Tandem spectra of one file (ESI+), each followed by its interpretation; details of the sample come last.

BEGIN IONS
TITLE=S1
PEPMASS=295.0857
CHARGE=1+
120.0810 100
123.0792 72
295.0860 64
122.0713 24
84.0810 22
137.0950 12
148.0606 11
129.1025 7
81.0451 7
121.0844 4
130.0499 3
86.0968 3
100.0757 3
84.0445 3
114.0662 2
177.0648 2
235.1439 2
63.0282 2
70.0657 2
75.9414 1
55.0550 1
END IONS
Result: C12H15N4O3S+; most likely C12H14N4O3S as [M+H]+. No structure assigned. Estimated probability 0.70. Eluted at 32 s.
Annotated peaks: m/z 295.0860 C12H15N4O3S+ (precursor) | m/z 137.0950 C7H11N3+• | m/z 123.0792 C6H9N3+• | m/z 122.0713 C6H8N3+ | m/z 120.0810 C8H10N+ | m/z 84.0810 C5H10N+ | m/z 81.0451 C4H5N2+
Ranked candidates for C12H14N4O3S [M+H]+: Cc1ncc(Cn2c(C)c(CC(=O)O)sc2=O)c(N)n1 (in silico), p=0.13 | not listed, p=0.87

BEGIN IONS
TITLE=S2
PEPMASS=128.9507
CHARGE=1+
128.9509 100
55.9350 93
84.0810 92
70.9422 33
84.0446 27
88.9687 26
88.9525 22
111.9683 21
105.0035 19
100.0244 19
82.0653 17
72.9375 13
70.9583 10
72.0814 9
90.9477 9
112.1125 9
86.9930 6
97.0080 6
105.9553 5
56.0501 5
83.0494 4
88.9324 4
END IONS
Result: Reads as inorganic or metal-containing ion. Estimated probability 0.80. Eluted at 32 s.

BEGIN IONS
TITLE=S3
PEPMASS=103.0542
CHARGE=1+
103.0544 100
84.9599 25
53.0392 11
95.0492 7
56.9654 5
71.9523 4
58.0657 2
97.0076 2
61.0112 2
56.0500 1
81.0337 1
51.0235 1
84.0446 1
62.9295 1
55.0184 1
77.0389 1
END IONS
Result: Ion formula C8H7+; adduct and structure open. Eluted at 30 s.

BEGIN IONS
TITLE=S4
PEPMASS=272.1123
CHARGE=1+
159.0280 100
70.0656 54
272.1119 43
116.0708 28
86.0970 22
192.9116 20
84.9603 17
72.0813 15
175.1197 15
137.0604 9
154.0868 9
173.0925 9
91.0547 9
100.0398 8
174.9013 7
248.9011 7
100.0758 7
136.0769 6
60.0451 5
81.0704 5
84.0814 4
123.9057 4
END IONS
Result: Ion formula C12H18NO6+; adduct and structure open. This ion alone may not settle the call. Eluted at 29 s.

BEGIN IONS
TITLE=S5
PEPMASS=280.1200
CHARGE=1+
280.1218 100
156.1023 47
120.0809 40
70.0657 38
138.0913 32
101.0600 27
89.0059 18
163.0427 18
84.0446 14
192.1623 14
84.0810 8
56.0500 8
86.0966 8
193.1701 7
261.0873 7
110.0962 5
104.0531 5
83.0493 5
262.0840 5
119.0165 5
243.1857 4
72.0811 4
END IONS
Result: Tentative composition C11H22NO5S+. Estimated probability 0.64. Eluted at 27 s.
Annotated peaks: m/z 280.1218 C11H22NO5S+ (precursor) | m/z 163.0427 C6H11O3S+ | m/z 156.1023 C8H14NO2+ | m/z 138.0913 C8H12NO+ | m/z 120.0809 C8H10N+ | m/z 119.0165 C4H7O2S+ | m/z 110.0962 C7H12N+ | m/z 104.0531 C4H10NS+ | m/z 101.0600 C5H9O2+ | m/z 89.0059 C3H5OS+ | m/z 86.0966 C5H12N+ | m/z 84.0810 C5H10N+ | m/z 84.0446 C4H6NO+ | m/z 83.0493 C5H7O+ | m/z 72.0811 C4H10N+ | m/z 70.0657 C4H8N+ | m/z 56.0500 C3H6N+

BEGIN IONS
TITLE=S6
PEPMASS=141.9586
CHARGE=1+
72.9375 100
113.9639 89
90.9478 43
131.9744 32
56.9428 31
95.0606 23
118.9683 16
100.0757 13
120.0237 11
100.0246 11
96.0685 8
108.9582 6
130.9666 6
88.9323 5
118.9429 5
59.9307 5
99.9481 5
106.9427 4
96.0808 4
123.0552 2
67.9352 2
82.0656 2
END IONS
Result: Reads as inorganic or metal-containing ion. Estimated probability 0.80. Eluted at 30 s.

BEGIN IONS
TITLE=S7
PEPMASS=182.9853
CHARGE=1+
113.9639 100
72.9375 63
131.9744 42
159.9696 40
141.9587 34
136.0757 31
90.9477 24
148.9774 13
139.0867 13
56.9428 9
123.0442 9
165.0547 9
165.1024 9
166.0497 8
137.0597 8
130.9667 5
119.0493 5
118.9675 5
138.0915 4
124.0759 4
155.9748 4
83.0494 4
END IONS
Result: Reads as iron adduct ion (FeC5H7N2O2+). Estimated probability 0.94. Eluted at 34 s.

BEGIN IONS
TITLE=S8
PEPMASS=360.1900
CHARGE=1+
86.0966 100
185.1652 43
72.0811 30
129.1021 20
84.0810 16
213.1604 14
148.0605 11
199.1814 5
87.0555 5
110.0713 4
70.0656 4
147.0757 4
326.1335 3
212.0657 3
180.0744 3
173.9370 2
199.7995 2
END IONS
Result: Low-mass fragments fit 87.0555 C3H7N2O+, 86.0966 C5H12N+, 84.0810 C5H10N+, 72.0811 C4H10N+. Often a marker: 86.0966 (leucine or isoleucine immonium), 84.0810 (lysine or pipecolate immonium); isomers are possible. No confident formula. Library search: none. Eluted at 33 s.

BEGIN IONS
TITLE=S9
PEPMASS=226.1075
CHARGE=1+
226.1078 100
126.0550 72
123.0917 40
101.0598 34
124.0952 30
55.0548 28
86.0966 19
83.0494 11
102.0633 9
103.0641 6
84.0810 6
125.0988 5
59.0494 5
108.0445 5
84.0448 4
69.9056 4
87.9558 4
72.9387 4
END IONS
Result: C11H16NO4+; most likely C11H15NO4 as [M+H]+. No structure assigned. Estimated probability 0.87. Eluted at 33 s.
Annotated peaks: m/z 226.1078 C11H16NO4+ (precursor) | m/z 126.0550 C6H8NO2+ | m/z 108.0445 C6H6NO+ | m/z 101.0598 C5H9O2+ | m/z 86.0966 C5H12N+ | m/z 84.0810 C5H10N+ | m/z 84.0448 C4H6NO+ | m/z 83.0494 C5H7O+ | m/z 59.0494 C3H7O+ | m/z 55.0548 C4H7+
Ranked candidates for C11H15NO4 [M+H]+: 5-(3-hydroxy-2-methyl-4-oxo-1-pyridinyl)pentanoic acid, Cc1c(O)c(=O)ccn1CCCCC(=O)O, p=0.09 | Cc1cc(O)cc(=O)n1CCCCC(=O)O (in silico), p=0.05 | not listed, p=0.86

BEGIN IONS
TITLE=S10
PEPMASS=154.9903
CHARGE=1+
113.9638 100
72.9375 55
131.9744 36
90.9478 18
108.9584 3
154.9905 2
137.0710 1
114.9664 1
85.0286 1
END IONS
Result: Reads as inorganic or metal-containing ion. Estimated probability 0.80. Eluted at 34 s.

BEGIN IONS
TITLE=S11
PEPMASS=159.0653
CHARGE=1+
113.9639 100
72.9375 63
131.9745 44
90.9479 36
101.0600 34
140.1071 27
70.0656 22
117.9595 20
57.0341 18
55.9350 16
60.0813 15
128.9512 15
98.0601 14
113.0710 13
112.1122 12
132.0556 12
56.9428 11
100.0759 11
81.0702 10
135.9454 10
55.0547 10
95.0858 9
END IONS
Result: Neutral losses: HCN to 132.0556. Low-mass fragments fit 132.0556 C7H6N3+, 113.0710 C5H9N2O+, 101.0600 C5H9O2+, 81.0702 C6H9+, 57.0341 C3H5O+, 55.0547 C4H7+. No confident formula. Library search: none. Eluted at 30 s.

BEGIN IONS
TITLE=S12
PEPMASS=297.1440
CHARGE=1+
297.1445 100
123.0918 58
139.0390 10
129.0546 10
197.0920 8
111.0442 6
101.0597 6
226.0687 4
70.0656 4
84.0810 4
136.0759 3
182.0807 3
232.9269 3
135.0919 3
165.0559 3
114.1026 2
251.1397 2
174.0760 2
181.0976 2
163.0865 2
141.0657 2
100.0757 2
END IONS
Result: Candidate ion formulas, none certain: C14H21N2O5+ 0.88. Top candidate: [M+H]+ of C14H20N2O5. Under C14H21N2O5+: fragment formulas: 251.1397 C13H19N2O3+, 197.0920 C9H13N2O3+, 182.0807 C9H12NO3+, 174.0760 C7H12NO4+, 139.0390 C7H7O3+, 136.0759 C8H10NO+, 135.0919 C8H11N2+, 129.0546 C6H9O3+, 123.0918 C7H11N2+, 111.0442 C6H7O2+, 101.0597 C5H9O2+, 84.0810 C5H10N+, 70.0656 C4H8N+. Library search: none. Eluted at 28 s.

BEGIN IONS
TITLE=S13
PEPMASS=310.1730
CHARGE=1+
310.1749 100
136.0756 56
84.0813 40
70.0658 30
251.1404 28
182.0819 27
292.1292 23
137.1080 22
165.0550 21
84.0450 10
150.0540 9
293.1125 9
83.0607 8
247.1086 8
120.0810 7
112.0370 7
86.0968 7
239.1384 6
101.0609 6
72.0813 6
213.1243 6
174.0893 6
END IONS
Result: Tentative composition C13H25N3NaO4+. This ion alone may not settle the call. Estimated probability 0.51. Eluted at 29 s.
Annotated peaks: m/z 310.1749 C13H25N3NaO4+ (precursor) | m/z 251.1404 C13H19N2O3+ | m/z 239.1384 C12H19N2O3+ | m/z 213.1243 C10H17N2O3+ | m/z 182.0819 C9H12NO3+ | m/z 174.0893 C9H13NNaO+ | m/z 165.0550 C9H9O3+ | m/z 137.1080 C8H13N2+ | m/z 136.0756 C8H10NO+ | m/z 120.0810 C8H10N+ | m/z 112.0370 C3H7NNaO2+ | m/z 86.0968 C5H12N+ | m/z 84.0813 C5H10N+ | m/z 84.0450 C4H6NO+ | m/z 83.0607 C4H7N2+ | m/z 72.0813 C4H10N+ | m/z 70.0658 C4H8N+

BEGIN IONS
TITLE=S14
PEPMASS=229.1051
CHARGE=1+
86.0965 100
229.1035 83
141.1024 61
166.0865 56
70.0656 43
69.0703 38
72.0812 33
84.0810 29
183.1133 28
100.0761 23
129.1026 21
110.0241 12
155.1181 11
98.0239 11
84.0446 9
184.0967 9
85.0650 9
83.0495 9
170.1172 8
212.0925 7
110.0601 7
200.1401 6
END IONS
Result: Low-mass fragments fit 100.0761 C5H10NO+, 86.0965 C5H12N+, 85.0650 C5H9O+, 84.0810 C5H10N+, 84.0446 C4H6NO+, 72.0812 C4H10N+, 70.0656 C4H8N+, 69.0703 C5H9+. Often a marker: 86.0965 (leucine or isoleucine immonium), 84.0810 (lysine or pipecolate immonium), 70.0656 (proline immonium); isomers are possible. No confident formula. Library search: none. Eluted at 29 s.

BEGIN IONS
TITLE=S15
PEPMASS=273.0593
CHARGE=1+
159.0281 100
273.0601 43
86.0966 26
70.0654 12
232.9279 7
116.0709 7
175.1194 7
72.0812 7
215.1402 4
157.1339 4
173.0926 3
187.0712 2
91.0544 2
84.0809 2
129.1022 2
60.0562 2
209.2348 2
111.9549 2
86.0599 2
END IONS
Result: C10H10N4NaO4+; most likely C10H10N4O4 as [M+Na]+. No structure assigned. Estimated probability 0.78. Eluted at 31 s.
Annotated peaks: m/z 273.0601 C10H10N4NaO4+ (precursor) | m/z 159.0281 C5H4N4NaO+ | m/z 70.0654 C4H8N+
Ranked candidates for C10H10N4O4 [M+Na]+: O=c1[nH]cnc2c1ncn2C1OC(CO)C2OC21, p=0.09 | O=c1[nH]cnc2c1ncn2C1OC(CO)=CC1O, p=0.03 | not listed, p=0.88

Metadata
Source: Rattus norvegicus
MS platform: Q Exactive
Study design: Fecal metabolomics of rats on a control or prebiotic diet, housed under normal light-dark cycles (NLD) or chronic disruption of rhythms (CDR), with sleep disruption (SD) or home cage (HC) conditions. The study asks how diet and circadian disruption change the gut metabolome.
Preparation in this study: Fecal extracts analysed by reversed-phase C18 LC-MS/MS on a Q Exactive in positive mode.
Material: feces
Setting: normal light-dark cycle
Treatment: control diet
Dataset: ONR Primary - Rat - fecal
Tags: ONR, Stool, metabolomics, sleep, GNPS
Accession: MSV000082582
